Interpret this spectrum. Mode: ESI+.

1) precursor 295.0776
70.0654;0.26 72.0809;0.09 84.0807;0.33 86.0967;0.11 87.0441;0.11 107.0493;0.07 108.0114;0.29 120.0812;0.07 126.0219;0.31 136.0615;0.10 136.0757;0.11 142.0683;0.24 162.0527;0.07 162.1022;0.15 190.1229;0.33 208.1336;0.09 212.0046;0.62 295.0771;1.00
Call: Ion C10H19N2O4S2+, likely [M+H]+ of C10H18N2O4S2; structure open. This scan alone may not settle the call. It comes off at 2.3 min.
Ranked candidates for C10H18N2O4S2 [M+H]+: CCC(C)C1=NC(C(=O)NCCS(=O)(=O)O)CS1 34%; other 66%

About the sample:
Organism or sample type: Mus musculus
Instrument: Q Exactive
Preparation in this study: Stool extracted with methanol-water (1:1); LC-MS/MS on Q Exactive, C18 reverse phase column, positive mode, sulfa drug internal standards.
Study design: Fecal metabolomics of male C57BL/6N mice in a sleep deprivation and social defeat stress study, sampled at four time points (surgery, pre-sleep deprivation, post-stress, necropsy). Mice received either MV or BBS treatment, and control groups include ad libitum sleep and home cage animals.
Time: necropsy
Extract: methanol-water (1:1)
Method: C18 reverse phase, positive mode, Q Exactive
Strain: C57BL/6N
Sleep: ad libitum
Treatment: BBS (control)
Material: stool
Latitude and longitude as deposited: 42.06 N, 87.67 W
Title: ONR Primary - Stool
